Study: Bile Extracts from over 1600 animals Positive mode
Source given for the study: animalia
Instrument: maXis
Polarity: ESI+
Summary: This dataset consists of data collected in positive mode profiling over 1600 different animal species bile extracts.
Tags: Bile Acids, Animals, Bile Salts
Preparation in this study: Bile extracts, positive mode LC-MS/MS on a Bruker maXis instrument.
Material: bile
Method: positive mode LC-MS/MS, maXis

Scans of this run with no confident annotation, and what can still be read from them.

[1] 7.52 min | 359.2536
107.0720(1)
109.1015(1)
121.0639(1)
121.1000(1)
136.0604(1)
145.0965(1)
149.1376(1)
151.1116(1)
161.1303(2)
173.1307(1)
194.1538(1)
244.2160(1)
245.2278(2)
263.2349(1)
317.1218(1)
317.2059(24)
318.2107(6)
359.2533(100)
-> Tentative composition C21H36NaO3+. (p = 0.66).
Structure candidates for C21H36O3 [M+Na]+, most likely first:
  Pregnanetriol, CC(O)C1(O)CCC2C3CCC4CC(O)CCC4(C)C3CCC21C (11%)
  not listed (89%)
Peak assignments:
  151.1116: C10H15O+
  173.1307: C13H17+
  317.2059: C18H30NaO3+
  359.2533: precursor

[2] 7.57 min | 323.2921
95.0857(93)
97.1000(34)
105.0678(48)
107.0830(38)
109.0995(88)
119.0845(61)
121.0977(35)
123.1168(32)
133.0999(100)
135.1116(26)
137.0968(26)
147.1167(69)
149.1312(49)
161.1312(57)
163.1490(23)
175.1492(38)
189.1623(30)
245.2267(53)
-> Likely the lipid FA 18:2 ester of propanol (C21H38O2, [M+H]+). (p = 0.81).
Peak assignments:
  95.0857: C7H11+
  97.1000: C7H13+
  119.0845: C9H11+
  123.1168: C9H15+
  133.0999: C10H13+
  147.1167: C11H15+
  149.1312: C11H17+
  161.1312: C12H17+
  245.2267: C18H29+

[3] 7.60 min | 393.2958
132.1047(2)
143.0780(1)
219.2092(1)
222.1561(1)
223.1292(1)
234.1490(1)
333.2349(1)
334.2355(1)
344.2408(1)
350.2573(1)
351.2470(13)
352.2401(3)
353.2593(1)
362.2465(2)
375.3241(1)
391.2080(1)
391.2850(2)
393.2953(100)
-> Tentative composition C22H42NaO4+. (p = 0.66).
Structure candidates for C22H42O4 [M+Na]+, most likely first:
  Dioctyl adipate, CCCCCCCCOC(=O)CCCCC(=O)OCCCCCCCC (11%)
  not listed (89%)
Peak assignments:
  219.2092: C16H27+
  223.1292: C11H20NaO3+
  351.2470: C19H36NaO4+
  393.2953: precursor

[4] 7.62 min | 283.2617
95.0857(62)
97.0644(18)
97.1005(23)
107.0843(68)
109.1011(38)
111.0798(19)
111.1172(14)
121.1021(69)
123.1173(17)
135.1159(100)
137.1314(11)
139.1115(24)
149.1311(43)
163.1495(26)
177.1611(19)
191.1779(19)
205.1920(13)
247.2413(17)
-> Likely formula C18H34O2 ([M+H]+, ion C18H35O2+). (p = 0.84).
Peak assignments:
  95.0857: C7H11+
  97.0644: C6H9O+
  97.1005: C7H13+
  107.0843: C8H11+
  109.1011: C8H13+
  111.0798: C7H11O+
  111.1172: C8H15+
  123.1173: C9H15+
  135.1159: C10H15+
  137.1314: C10H17+
  139.1115: C9H15O+
  149.1311: C11H17+
  247.2413: C18H31+

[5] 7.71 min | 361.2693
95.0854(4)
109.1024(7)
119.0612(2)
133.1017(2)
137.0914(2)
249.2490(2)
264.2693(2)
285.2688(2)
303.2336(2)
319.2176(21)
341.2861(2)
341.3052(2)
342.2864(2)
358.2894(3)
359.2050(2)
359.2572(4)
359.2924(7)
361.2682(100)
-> Tentative composition C21H38NaO3+. Another ion of the same compound would help confirm this.

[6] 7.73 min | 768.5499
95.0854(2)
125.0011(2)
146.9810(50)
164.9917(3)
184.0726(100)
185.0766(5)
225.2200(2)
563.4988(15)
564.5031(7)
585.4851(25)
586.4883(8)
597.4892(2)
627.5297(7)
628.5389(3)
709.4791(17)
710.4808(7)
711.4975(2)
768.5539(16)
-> Tentative composition C43H79NO8P+. (p = 0.52).
Peak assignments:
  184.0726: C5H15NO4P+
  563.4988: C36H67O4+
  585.4851: C38H65O4+
  627.5297: C41H71O4+
  709.4791: C40H70O8P+
  768.5539: precursor

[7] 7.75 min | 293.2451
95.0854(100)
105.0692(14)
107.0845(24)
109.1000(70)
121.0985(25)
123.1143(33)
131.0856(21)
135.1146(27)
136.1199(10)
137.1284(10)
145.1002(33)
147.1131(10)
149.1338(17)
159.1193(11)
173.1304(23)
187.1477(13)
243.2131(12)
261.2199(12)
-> Likely formula C19H32O2 ([M+H]+, ion C19H33O2+). This scan alone may not settle the call. (p = 0.85).
Peak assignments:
  95.0854: C7H11+
  105.0692: C8H9+
  107.0845: C8H11+
  109.1000: C8H13+
  131.0856: C10H11+
  145.1002: C11H13+
  261.2199: C18H29O+

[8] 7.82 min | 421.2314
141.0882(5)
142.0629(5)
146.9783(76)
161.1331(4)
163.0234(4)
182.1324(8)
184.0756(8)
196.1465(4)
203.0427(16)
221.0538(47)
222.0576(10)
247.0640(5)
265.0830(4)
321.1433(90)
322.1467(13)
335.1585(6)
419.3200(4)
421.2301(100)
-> [M+Na]+ of C18H39O7P; best candidate, uncertain: Tri(butoxyethyl)phosphate, CCCCOCCOP(=O)(OCCOCCCC)OCCOCCCC. This scan alone may not settle the call. (p = 0.52).
Structure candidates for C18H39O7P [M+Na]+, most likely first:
  Tri(butoxyethyl)phosphate, CCCCOCCOP(=O)(OCCOCCCC)OCCOCCCC (55%)
  not listed (45%)
Peak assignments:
  141.0882: C6H14NaO2+
  203.0427: C6H13NaO4P+
  221.0538: C6H15NaO5P+
  321.1433: C12H27NaO6P+
  421.2301: precursor

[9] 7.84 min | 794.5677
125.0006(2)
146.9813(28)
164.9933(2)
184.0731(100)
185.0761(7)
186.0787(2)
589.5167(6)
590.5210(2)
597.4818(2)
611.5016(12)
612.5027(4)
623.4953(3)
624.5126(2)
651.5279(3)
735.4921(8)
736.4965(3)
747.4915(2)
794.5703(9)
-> Likely formula C45H80NO8P ([M+H]+, ion C45H81NO8P+). This scan alone may not settle the call. (p = 0.89).
Peak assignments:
  184.0731: C5H15NO4P+
  589.5167: C38H69O4+
  735.4921: C42H72O8P+
  794.5703: precursor

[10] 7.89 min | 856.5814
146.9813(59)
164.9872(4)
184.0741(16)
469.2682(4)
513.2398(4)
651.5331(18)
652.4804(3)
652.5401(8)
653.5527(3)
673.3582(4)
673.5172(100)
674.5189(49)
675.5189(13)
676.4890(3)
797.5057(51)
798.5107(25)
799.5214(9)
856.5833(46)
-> Tentatively the lipid PC 40:6 (C48H84NO8P, [M+Na]+). (p = 0.55).
Peak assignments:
  146.9813: C2H5NaO4P+
  184.0741: C12H10NO+
  797.5057: C45H75NaO8P+
  799.5214: C45H77NaO8P+
  856.5833: precursor

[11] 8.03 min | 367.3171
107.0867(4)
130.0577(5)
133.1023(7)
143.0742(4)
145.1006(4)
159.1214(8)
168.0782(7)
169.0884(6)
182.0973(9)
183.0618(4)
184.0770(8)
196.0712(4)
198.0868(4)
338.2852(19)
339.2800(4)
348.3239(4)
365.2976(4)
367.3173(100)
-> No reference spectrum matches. No confident formula. Low-mass fragments fit 145.1006 C11H13+.

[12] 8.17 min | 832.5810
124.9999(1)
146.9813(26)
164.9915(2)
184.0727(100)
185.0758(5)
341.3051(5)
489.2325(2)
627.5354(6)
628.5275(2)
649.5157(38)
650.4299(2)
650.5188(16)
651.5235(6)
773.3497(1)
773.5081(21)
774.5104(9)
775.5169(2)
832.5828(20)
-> Tentative composition C46H84NNaO8P+. Likely class: Glycerophospholipids. (p = 0.61).
Peak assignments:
  146.9813: C2H5NaO4P+
  341.3051: C21H41O3+
  773.5081: C43H75NaO8P+
  832.5828: precursor

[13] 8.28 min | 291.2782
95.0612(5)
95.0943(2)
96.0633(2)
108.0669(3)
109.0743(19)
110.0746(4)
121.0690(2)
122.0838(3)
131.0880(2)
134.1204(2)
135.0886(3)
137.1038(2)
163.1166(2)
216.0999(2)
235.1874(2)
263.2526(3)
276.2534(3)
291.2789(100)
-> Tentative composition C19H35N2+.

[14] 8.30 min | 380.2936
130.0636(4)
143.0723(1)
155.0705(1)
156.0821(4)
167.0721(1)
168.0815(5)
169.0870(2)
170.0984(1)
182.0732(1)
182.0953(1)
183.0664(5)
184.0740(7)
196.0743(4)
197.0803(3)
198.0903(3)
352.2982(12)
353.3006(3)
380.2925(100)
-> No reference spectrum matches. No confident formula. Mass differences fit CO to 352.2982.

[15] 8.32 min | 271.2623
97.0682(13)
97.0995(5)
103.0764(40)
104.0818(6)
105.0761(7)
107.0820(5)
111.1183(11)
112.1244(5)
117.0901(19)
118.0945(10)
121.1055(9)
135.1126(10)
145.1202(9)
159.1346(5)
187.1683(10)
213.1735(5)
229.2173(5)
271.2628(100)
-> Ion formula C17H35O2+; adduct and structure open.

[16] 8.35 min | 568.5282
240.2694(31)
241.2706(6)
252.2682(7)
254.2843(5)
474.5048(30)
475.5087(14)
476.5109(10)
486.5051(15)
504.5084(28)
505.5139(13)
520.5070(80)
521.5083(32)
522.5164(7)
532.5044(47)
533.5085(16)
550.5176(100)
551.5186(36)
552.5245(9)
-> Tentative composition C35H70NO4+. This scan alone may not settle the call. (p = 0.84).
Peak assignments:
  252.2682: C17H34N+
  254.2843: C17H36N+
  504.5084: C34H66NO+
  520.5070: C34H66NO2+
  532.5044: C35H66NO2+
  550.5176: C35H68NO3+

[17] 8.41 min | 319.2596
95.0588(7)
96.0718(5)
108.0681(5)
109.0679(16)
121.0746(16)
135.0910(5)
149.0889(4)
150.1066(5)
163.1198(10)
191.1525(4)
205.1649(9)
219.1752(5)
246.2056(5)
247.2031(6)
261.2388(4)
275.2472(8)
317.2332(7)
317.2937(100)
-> Ion formula C19H36NaO2+; adduct and structure open. Another ion of the same compound would help confirm this. Much of the strong signal is not assigned to this ion.

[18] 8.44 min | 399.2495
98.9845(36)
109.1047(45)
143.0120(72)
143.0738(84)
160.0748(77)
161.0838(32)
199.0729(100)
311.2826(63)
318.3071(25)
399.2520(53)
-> [M+H]+ of C18H39O7P; best candidate, uncertain: Tri(butoxyethyl)phosphate, CCCCOCCOP(=O)(OCCOCCCC)OCCOCCCC.

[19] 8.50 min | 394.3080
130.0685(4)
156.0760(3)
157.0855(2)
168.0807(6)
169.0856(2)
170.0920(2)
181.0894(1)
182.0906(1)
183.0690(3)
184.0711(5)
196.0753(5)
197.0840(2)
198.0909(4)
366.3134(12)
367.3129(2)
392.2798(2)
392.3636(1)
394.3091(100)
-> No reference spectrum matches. Ranked ion formulas (unconfirmed): C20H45NO4P+ 0.17. Mass differences fit CO to 366.3134.

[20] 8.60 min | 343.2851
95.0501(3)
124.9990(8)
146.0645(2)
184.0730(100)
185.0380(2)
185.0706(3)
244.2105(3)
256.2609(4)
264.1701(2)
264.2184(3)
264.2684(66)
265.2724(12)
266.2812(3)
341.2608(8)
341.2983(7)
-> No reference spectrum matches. Ranked ion formulas (unconfirmed): C21H35N4+ 0.09.

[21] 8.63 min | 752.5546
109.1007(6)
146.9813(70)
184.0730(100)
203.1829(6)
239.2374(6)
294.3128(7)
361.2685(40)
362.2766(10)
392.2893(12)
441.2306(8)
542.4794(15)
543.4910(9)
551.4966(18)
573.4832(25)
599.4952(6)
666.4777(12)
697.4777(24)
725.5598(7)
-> Tentative composition C43H79NO7P+. (p = 0.52).
Peak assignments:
  109.1007: C8H13+
  184.0730: C5H15NO4P+
  239.2374: C16H31O+
  294.3128: C20H40N+
  392.2893: C20H43NO4P+
  573.4832: C37H65O4+
  666.4777: C42H67O4P+•

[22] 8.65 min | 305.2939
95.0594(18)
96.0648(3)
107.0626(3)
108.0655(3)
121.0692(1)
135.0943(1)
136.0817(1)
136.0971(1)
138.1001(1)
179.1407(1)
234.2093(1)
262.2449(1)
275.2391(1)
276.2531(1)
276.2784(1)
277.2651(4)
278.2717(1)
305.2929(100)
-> Tentative composition C20H37N2+. This scan alone may not settle the call. (p = 0.82).
Structure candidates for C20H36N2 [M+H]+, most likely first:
  4-N-tetradecylbenzene-1,4-diamine, CCCCCCCCCCCCCCNc1ccc(N)cc1 (31%)
  not listed (69%)
Peak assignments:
  95.0594: C5H7N2+
  305.2929: precursor

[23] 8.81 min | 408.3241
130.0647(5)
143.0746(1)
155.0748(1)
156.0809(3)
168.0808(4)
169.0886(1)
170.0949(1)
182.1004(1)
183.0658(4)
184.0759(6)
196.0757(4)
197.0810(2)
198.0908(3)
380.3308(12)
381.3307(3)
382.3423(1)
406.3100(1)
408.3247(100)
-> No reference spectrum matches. Ranked ion formulas (unconfirmed): C28H42NO+ 0.83. The first would be C28H41NO as [M+H]+. If C28H42NO+: main product ions: 380.3308 C27H42N+, 198.0908 C13H12NO+, 196.0757 C13H10NO+, 184.0759 C12H10NO+, 170.0949 C12H12N+, 168.0808 C12H10N+, 156.0809 C11H10N+, 130.0647 C9H8N+. Mass differences fit CO to 380.3308.

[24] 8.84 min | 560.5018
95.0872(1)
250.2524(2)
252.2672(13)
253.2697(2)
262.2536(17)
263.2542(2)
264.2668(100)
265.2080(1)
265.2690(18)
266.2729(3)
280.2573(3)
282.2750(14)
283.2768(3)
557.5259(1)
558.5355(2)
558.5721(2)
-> Likely the lipid Cer 34:1;O2 (C34H67NO3, [M+Na]+). Another ion of the same compound would help confirm this. (p = 0.72).
Peak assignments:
  252.2672: C17H34N+
  262.2536: C18H32N+

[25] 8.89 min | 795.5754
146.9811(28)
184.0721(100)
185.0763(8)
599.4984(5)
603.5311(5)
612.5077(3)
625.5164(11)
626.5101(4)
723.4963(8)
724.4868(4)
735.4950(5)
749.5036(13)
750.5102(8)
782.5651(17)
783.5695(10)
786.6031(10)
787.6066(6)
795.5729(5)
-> Tentative composition C45H81NO8P+.
